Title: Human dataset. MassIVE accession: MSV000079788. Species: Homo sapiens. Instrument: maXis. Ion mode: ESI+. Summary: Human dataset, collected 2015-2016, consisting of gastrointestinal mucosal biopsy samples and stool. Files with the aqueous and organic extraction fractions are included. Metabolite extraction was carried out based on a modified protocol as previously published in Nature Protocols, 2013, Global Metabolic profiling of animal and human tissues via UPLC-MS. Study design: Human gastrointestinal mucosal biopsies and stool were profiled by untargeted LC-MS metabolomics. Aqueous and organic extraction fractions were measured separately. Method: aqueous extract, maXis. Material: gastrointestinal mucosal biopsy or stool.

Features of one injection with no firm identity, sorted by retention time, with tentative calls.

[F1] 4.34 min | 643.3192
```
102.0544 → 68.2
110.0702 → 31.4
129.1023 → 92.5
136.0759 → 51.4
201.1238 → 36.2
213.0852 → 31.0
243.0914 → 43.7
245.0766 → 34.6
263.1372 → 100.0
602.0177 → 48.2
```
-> Small ions: 102.0544 C4H8NO2+. Formula: undetermined. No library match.

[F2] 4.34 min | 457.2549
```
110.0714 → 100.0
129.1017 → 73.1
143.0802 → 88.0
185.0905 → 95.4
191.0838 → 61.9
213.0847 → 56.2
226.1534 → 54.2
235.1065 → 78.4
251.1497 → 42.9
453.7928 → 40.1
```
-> Formula: undetermined. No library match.

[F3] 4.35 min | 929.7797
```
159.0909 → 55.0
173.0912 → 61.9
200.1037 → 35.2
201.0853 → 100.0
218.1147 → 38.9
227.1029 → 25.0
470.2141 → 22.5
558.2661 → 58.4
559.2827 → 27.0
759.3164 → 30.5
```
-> Small ions: 159.0909 C10H11N2+. Formula: undetermined. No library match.

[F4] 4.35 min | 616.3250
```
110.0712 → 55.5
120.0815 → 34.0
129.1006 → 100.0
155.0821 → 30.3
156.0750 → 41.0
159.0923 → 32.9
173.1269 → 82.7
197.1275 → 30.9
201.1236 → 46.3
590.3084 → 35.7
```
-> Small ions: 120.0815 C8H10N+. Formula: undetermined. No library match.

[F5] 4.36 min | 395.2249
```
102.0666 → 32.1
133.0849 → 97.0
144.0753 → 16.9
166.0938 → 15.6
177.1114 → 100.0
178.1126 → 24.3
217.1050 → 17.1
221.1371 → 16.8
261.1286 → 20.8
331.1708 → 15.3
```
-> Small ions: 144.0753 C5H10N3O2+. Formula: undetermined. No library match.

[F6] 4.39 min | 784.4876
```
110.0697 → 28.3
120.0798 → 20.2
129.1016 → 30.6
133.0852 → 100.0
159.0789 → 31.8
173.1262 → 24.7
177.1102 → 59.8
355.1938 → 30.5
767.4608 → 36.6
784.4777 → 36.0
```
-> Tentative composition C34H74NO18+. This scan alone may not settle the call. Confidence 0.72.
Peak assignments: 133.0852 C6H13O3+; 159.0789 C11H11O+; 177.1102 C8H17O4+; 355.1938 C15H31O9+; 767.4608 C34H71O18+ (NH3 lost)

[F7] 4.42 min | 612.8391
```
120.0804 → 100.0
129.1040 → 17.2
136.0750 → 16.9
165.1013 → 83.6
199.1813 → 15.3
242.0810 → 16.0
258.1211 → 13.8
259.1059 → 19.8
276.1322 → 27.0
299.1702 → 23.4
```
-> Small ions: 120.0804 C8H10N+. Formula: undetermined. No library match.

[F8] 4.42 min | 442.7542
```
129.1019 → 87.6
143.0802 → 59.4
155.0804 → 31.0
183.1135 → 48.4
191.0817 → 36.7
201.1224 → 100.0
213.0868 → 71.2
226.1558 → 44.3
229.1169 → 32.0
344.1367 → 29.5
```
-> Formula: undetermined. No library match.

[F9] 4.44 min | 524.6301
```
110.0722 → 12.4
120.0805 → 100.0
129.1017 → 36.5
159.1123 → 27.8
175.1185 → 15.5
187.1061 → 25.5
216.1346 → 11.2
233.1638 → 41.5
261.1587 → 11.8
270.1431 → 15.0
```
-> Small ions: 120.0805 C8H10N+. Formula: undetermined. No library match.

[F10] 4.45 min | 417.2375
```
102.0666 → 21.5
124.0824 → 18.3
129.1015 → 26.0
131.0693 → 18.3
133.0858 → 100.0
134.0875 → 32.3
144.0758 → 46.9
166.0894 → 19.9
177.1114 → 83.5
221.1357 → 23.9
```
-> Tentative composition C23H33N2O5+. This scan alone may not settle the call. Confidence 0.84.
Peak assignments: 129.1015 C6H13N2O+; 131.0693 C6H11O3+

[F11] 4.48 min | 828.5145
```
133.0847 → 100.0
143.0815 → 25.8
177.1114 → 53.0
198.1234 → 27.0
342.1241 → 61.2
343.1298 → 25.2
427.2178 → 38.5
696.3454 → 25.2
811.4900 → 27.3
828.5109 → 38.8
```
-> Tentative composition C36H78NO19+. Confidence 0.60.
Peak assignments: 133.0847 C6H13O3+; 177.1114 C8H17O4+; 427.2178 C18H35O11+; 811.4900 C36H75O19+ (NH3 lost); 828.5109 C36H78NO19+ (precursor)

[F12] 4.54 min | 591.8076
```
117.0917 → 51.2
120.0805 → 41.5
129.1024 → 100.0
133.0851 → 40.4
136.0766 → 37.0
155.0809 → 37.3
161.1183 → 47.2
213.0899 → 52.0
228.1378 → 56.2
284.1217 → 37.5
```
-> Small ions: 120.0805 C8H10N+, 117.0917 C6H13O2+. Formula: undetermined. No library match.

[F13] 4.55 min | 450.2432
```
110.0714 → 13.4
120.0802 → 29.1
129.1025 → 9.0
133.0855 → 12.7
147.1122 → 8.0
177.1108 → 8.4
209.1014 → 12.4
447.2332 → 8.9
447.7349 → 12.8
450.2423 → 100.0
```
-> Small ions: 120.0802 C8H10N+. Formula: undetermined. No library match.

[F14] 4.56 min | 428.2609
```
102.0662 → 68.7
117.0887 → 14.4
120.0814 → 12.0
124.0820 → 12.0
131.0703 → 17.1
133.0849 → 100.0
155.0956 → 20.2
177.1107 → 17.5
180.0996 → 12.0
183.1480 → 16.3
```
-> Small ions: 120.0814 C8H10N+. Formula: undetermined. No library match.

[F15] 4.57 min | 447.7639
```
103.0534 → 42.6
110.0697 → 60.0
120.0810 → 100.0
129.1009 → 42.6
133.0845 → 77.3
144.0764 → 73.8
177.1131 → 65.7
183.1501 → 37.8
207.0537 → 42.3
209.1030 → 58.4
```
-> Small ions: 120.0810 C8H10N+. Formula: undetermined. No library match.

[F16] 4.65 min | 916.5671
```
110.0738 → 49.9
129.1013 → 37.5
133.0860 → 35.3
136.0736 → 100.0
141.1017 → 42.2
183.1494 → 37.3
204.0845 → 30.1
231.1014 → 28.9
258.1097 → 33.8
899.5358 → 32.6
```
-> Tentative composition C40H86NO21+. This scan alone may not settle the call.

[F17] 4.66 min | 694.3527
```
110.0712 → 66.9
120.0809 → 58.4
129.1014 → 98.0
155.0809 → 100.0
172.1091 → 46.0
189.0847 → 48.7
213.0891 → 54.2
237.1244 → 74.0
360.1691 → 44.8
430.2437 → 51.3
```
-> C35H48N7O8+; most likely C35H47N7O8 as [M+H]+. No structure assigned. This scan alone may not settle the call. Confidence 0.85.
Peak assignments: 110.0712 C5H8N3+; 120.0809 C8H10N+; 129.1014 C6H13N2O+; 155.0809 C7H11N2O2+; 237.1244 C12H17N2O3+; 360.1691 C22H22N3O2+
Possible structures for C35H47N7O8 [M+H]+ (probability): CC(NC(=O)C(NC(=O)CNC(=O)C1CCCN1C(=O)CNC(=O)C(N)Cc1ccccc1)C(C)C)C(=O)NC(Cc1ccccc1)C(=O)O (in silico) 0.18; none of these 0.82

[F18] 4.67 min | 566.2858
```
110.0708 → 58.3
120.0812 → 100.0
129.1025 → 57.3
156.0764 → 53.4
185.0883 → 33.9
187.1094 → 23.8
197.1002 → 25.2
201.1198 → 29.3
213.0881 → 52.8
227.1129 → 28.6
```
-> Small ions: 120.0812 C8H10N+. Formula: undetermined. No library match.

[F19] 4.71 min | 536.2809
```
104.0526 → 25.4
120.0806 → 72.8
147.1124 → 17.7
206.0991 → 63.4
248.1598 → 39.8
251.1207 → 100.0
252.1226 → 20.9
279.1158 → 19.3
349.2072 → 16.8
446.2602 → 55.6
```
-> Tentative composition C28H42NO9+. The call may need more than this one scan. Some main peaks are unassigned, so the spectrum may be mixed.

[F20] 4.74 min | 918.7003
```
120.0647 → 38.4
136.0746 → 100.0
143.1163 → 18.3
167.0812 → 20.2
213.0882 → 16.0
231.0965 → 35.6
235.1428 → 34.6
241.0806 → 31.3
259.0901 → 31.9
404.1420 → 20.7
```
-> Small ions: 120.0647 C4H10NO3+. Formula: undetermined. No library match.

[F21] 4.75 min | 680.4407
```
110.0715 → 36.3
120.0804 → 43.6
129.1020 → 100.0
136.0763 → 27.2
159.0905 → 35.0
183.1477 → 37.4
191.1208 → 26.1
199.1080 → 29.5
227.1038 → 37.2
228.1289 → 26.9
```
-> Small ions: 136.0763 C8H10NO+, 120.0804 C8H10N+. Formula: undetermined. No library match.

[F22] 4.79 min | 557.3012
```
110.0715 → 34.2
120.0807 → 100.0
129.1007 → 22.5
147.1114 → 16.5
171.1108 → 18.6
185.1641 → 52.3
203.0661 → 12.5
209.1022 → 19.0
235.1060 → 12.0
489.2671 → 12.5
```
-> Small ions: 147.1114 C6H15N2O2+, 120.0807 C8H10N+. Formula: undetermined. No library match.

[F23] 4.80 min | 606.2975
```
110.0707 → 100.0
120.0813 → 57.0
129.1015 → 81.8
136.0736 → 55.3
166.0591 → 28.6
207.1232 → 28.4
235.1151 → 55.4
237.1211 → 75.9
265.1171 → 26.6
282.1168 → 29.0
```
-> Small ions: 120.0813 C8H10N+. Formula: undetermined. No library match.

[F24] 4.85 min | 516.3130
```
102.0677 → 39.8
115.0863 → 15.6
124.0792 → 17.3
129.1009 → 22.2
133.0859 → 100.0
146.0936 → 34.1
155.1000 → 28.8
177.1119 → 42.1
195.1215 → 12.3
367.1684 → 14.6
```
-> Small ions: 115.0863 C5H11N2O+. Formula: undetermined. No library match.

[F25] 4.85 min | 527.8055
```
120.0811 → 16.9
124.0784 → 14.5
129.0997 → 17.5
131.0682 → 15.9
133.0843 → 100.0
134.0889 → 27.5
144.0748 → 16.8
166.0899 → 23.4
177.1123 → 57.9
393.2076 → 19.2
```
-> Small ions: 120.0811 C8H10N+. Formula: undetermined. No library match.

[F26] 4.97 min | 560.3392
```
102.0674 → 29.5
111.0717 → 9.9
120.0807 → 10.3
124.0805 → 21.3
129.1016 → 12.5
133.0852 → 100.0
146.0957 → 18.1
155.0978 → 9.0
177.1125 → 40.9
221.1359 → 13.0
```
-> Small ions: 146.0957 C10H12N+, 120.0807 C8H10N+. Formula: undetermined. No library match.

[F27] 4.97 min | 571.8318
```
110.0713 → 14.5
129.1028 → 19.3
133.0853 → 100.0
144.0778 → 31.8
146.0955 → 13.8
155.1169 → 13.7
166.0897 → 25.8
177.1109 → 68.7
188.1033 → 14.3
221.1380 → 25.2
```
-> Small ions: 129.1028 C6H13N2O+. Formula: undetermined. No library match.

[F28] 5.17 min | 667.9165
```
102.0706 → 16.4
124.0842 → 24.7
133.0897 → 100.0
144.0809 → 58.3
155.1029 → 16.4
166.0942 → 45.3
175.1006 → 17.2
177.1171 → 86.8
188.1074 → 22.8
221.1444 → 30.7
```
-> Small ions: 144.0809 C10H10N+. Formula: undetermined. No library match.

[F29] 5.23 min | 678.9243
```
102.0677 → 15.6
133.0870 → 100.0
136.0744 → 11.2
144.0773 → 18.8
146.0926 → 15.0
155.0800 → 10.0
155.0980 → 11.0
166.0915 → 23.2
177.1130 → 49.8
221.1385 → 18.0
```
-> Formula: undetermined. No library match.

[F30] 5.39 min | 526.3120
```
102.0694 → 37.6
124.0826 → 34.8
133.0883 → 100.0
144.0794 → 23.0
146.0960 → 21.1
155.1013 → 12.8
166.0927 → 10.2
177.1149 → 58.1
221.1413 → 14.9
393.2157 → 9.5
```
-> A weak lead: LPS 18:0, C24H48NO9P, [M+H]+. The call may need more than this one scan. Confidence 0.54.
Peak assignments: 144.0794 C10H10N+; 146.0960 C10H12N+; 393.2157 C22H34O4P+

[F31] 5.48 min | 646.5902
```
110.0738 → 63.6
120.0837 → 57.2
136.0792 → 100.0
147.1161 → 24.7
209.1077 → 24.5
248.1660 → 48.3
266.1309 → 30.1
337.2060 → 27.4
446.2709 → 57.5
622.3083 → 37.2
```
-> Small ions: 147.1161 C11H15+. Formula: undetermined. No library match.

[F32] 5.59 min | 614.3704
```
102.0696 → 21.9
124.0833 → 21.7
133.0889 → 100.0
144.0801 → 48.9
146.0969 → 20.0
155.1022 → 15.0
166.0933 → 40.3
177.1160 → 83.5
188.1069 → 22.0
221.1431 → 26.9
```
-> Small ions: 146.0969 C10H12N+, 144.0801 C10H10N+. Formula: undetermined. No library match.

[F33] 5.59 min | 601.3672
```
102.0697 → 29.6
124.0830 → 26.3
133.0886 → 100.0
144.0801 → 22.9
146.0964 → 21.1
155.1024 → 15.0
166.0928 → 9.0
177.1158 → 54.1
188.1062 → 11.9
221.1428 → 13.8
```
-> Small ions: 146.0964 C10H12N+, 144.0801 C10H10N+. Formula: undetermined. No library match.

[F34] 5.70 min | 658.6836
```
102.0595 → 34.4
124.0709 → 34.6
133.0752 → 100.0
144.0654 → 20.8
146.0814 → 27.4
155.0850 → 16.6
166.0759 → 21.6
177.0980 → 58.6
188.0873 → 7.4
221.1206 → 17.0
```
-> Small ions: 155.0850 C12H11+, 144.0654 C6H10NO3+. Formula: undetermined. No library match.
